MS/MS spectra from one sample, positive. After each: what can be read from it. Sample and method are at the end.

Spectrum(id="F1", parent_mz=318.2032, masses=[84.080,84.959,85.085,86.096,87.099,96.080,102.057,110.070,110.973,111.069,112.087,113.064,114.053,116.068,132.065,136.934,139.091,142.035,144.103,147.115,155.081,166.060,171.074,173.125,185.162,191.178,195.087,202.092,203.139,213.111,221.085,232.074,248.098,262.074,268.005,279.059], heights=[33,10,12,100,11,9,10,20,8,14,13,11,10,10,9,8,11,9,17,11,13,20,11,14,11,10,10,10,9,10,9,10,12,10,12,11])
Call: Ion formula probably C14H28N3O5+. This scan alone may not settle the call. Elutes at 1.3 min.

Spectrum(id="F2", parent_mz=562.2136, masses=[86.036,97.030,107.049,115.036,120.082,131.055,132.076,133.048,144.035,144.064,147.077,155.083,155.118,171.077,178.087,189.044,189.089,201.123,234.115,235.115,244.088,252.124,262.109,263.103,280.118,281.122,298.137,300.133,312.059,355.162,377.122,408.304,445.928,462.196,493.124,560.156], heights=[5,7,4,6,15,10,6,8,4,5,5,5,5,7,13,4,6,9,23,7,5,7,16,6,100,11,4,6,5,5,6,4,5,8,4,5], assignment=["","","C7H7O+","","","","","","","","","","","","C10H12NO2+","","C12H13O2+","","","","","C13H18NO4+","C14H16NO4+","","C14H18NO5+","","","","","","","","","C20H32NO11+","",""])
Call: Ion formula probably C24H36NO14+. This scan alone may not settle the call. Elutes at 1.3 min.

Spectrum(id="F3", parent_mz=553.2606, masses=[86.060,127.087,132.064,142.105,155.080,167.087,171.079,196.093,201.960,224.104,229.119,230.121,248.056,251.111,268.132,286.052,286.138,292.098,296.088,307.135,315.165,316.050,325.149,340.057,345.076,372.046,378.179,384.087,422.198,424.413,441.132,496.239,497.239,532.226,550.215,553.260], heights=[16,100,19,6,27,9,10,7,8,7,50,12,7,8,22,10,9,10,6,7,7,7,8,14,6,9,8,10,15,6,6,14,6,9,7,18], assignment=["C4H8NO+","C6H11N2O+","","","C7H11N2O2+","","","C5H14N3O5+","","","","","","","C17H18NO2+","","C12H20N3O5+","C18H14NO3+","C12H14N3O6+","C9H19N6O6+","","C9H10N5O8+","","","","","","","C16H30N4O9+•","","C16H21N6O9+","C22H34N5O8+ (C2H3NO lost)","","","","precursor"])
Call: Ion formula probably C24H37N6O9+. Elutes at 1.3 min.
Possible structures for C24H36N6O9 [M+H]+ (probability): NCC(=O)N1CCCC1C(=O)N1CC(O)CC1C(=O)NCC(=O)N1CCCC1C(=O)N1CC(O)CC1C(=O)O: 34%; not listed: 66%

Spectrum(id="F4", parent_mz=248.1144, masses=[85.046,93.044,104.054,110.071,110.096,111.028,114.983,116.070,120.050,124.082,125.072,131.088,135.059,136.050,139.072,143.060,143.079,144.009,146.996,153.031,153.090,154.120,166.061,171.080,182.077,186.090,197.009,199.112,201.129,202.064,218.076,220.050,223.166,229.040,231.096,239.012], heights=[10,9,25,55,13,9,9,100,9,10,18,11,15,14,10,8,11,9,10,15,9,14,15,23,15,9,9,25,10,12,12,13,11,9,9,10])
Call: Fragments with one fitting formula: 116.070 C5H10NO2+. No confident formula. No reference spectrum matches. Elutes at 1.3 min.

Spectrum(id="F5", parent_mz=279.1341, masses=[82.071,85.039,86.060,86.099,87.032,88.023,107.049,108.054,114.037,119.015,120.080,121.082,122.031,130.069,132.066,139.084,140.092,142.048,143.069,146.059,147.068,150.077,155.077,158.059,163.082,186.102,191.083,198.049,201.108,204.095,208.900,210.125,233.140,234.112,251.175,276.913], heights=[5,3,14,7,10,4,24,6,3,8,100,5,3,3,33,3,4,6,4,20,10,9,7,5,6,3,7,3,3,5,3,4,3,7,3,3], assignment=["","","C4H8NO+","","","","C7H7O+","","","","C8H10N+","","","","C5H10NO3+","","","","","C9H8NO+","C9H9NO+•","C5H12NO4+","","C10H8NO+","","","","","","","","","","C13H16NO3+ (CH3NO lost)","",""])
Call: Ion formula probably C14H19N2O4+. Likely class: Carboxylic acids and derivatives. Elutes at 1.4 min.
Possible structures for C14H18N2O4 [M+H]+ (probability): NC(Cc1ccccc1)C(=O)N1CC(O)CC1C(=O)O: 43%; not listed: 57%

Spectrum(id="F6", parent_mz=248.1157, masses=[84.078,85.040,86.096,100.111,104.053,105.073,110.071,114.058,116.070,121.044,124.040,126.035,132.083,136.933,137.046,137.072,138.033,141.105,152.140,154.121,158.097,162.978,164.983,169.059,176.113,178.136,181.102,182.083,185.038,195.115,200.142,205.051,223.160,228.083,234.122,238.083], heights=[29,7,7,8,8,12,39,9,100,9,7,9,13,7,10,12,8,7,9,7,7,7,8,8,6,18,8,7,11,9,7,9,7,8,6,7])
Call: Fragments with one fitting formula: 158.097 C11H12N+, 116.070 C5H10NO2+, 100.111 C6H14N+, 86.096 C5H12N+, 85.040 C3H5N2O+. No confident formula. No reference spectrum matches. Elutes at 1.4 min.

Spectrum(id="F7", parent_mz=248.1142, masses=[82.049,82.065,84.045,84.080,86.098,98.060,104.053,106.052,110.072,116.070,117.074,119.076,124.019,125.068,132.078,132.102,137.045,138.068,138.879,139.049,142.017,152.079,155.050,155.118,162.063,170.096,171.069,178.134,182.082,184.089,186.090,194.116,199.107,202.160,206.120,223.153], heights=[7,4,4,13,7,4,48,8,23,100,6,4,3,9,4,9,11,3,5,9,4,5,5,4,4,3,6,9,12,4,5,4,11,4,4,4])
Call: Fragments with one fitting formula: 139.049 C6H7N2O2+, 116.070 C5H10NO2+, 84.080 C5H10N+. No confident formula. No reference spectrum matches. Elutes at 1.4 min.

Spectrum(id="F8", parent_mz=694.2581, masses=[97.029,128.087,133.050,167.094,188.062,228.112,230.053,234.114,237.088,251.052,280.118,281.122,282.109,298.058,298.131,340.202,353.158,373.146,402.164,413.169,419.157,422.107,422.198,428.269,430.168,442.029,469.224,474.140,477.145,480.732,483.188,531.214,544.200,597.241,661.310,676.247], heights=[18,8,17,10,9,10,11,21,9,8,100,11,9,8,15,8,8,9,8,13,8,11,9,12,8,9,8,9,9,8,11,11,17,9,8,12], assignment=["C5H5O2+","","C5H9O4+","C9H13NO2+•","","","","C13H16NO3+","","","C14H18NO5+","","","","","","C18H25O7+","","","C19H27NO9+•","","C16H22O13+•","C18H32NO10+","","","","","","C16H29O16+","","","","C24H34NO13+","","","C29H42NO17+ (H2O lost)"])
Call: Ion formula probably C29H44NO18+. This scan alone may not settle the call. Elutes at 1.4 min.

Spectrum(id="F9", parent_mz=694.2570, masses=[97.030,127.088,155.081,187.068,198.092,217.071,229.119,234.112,252.119,262.109,263.114,264.113,266.121,279.996,280.118,281.120,295.089,307.117,356.078,360.157,380.184,392.064,394.162,406.181,412.163,413.183,430.908,437.026,471.052,532.168,544.251,549.765,571.066,577.927,636.103,680.323], heights=[9,23,25,11,17,8,9,15,10,16,8,9,11,12,100,10,8,8,11,10,11,9,10,9,15,12,9,9,8,9,10,11,9,10,9,9], assignment=["","","","","C13H12NO+","C9H13O6+","","C13H16NO3+","","C14H16NO4+","","","C10H20NO7+","","C14H18NO5+","","","C16H19O6+","C18H14NO7+","C23H22NO3+","C23H26NO4+","C10H18NO15+","","","","C20H29O9+","","","","C22H30NO14+","C26H40O12+•","","","","",""])
Call: Ion formula probably C29H44NO18+. This scan alone may not settle the call. Elutes at 1.5 min.

Spectrum(id="F10", parent_mz=226.1199, masses=[80.051,84.043,84.077,92.048,95.010,97.038,102.058,104.998,110.096,117.950,121.065,123.088,128.937,132.002,133.031,133.053,136.089,136.931,138.885,138.966,140.954,141.067,145.930,148.078,152.119,153.101,154.940,156.104,159.971,180.114,181.116,182.100,190.832,198.124,199.128,226.117], heights=[4,6,3,3,3,3,4,4,6,4,4,6,3,4,3,3,6,4,3,4,5,6,4,3,53,8,4,5,3,100,10,4,4,27,5,35], assignment=["","C4H6NO+","","","","","","","C7H12N+","","","","","","","","","","","","","","","","C8H14N3+ (C2H2O3 lost)","","","","","C9H14N3O+ (CH2O2 lost)","","","","C9H16N3O2+ (CO lost)","","precursor"])
Call: Ion formula probably C10H16N3O3+. This scan alone may not settle the call. Elutes at 1.5 min.

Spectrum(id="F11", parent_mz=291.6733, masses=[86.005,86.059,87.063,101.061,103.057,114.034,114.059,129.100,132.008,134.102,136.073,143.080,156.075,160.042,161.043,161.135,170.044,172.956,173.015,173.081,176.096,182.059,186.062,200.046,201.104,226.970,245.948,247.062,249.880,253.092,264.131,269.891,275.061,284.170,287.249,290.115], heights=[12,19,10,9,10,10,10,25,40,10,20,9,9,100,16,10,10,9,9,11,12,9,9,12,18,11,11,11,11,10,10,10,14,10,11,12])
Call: Fragments with one fitting formula: 86.059 C4H8NO+. No confident formula. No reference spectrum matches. Elutes at 1.6 min.

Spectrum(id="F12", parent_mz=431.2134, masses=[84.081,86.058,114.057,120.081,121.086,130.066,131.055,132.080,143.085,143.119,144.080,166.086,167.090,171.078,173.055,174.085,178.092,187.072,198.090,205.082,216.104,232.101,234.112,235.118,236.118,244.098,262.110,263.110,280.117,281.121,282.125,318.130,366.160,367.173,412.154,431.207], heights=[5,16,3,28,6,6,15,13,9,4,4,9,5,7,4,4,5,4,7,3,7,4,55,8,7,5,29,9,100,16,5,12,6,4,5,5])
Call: Fragments with one fitting formula: 143.085 C11H11+, 132.080 C9H10N+, 130.066 C9H8N+, 120.081 C8H10N+. Often a marker: 120.081 (phenylalanine immonium); isomers are possible. No confident formula. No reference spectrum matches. Elutes at 1.6 min.

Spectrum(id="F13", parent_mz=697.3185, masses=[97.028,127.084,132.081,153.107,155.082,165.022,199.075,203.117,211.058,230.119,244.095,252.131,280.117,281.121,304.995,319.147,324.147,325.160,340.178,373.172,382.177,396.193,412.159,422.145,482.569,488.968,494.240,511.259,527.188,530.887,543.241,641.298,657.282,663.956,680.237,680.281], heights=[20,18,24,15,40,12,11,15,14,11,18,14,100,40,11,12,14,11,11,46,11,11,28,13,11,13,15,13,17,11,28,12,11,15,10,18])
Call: Precursor loses C8H13NO5 to 494.240. Fragments with one fitting formula: 132.081 C9H10N+. No confident formula. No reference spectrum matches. Elutes at 1.6 min.

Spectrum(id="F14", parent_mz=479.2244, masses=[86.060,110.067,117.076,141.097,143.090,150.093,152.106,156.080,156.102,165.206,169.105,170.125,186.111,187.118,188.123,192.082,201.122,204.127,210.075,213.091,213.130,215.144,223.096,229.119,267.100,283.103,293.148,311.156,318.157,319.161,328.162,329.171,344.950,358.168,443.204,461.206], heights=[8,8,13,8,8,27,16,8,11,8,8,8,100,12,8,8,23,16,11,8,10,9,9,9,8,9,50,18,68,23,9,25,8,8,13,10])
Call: Precursor loses 2 H2O to 443.204. Fragments with one fitting formula: 156.080 C11H10N+, 86.060 C4H8NO+. No confident formula. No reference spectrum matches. Elutes at 1.6 min.

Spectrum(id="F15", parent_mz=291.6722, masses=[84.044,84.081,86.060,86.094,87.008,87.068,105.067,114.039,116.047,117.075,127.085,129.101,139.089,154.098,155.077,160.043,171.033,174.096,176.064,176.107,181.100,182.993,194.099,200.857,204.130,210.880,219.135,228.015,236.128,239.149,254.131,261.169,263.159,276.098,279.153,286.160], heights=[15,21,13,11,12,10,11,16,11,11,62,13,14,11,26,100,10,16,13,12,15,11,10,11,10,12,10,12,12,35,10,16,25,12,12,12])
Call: Fragments with one fitting formula: 87.008 C3H3O3+, 86.060 C4H8NO+, 84.081 C5H10N+, 84.044 C4H6NO+. Often a marker: 84.081 (lysine or pipecolate immonium), 84.044 (glutamate or glutamine fragment); isomers are possible. No confident formula. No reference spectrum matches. Elutes at 1.7 min.

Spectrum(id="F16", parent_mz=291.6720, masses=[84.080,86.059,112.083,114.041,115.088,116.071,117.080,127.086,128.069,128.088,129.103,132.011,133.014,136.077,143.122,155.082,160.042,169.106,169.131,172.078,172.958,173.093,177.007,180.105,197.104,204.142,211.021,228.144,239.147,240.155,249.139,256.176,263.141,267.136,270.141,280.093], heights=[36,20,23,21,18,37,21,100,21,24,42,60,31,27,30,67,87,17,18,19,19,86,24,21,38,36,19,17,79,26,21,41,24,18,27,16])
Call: Fragments with one fitting formula: 86.059 C4H8NO+, 84.080 C5H10N+. Often a marker: 84.080 (lysine or pipecolate immonium); isomers are possible. No confident formula. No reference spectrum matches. Elutes at 1.7 min.

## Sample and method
Species: Bacteroides caccae
Instrument: maXis
Extract: methanol
Method: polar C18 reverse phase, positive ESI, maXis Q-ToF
Medium: fecal culture medium with bile salts
Material: bacterial culture
Strain: Bacteroides caccae CL03T12C61
Time: 72 h anaerobic incubation
Dataset: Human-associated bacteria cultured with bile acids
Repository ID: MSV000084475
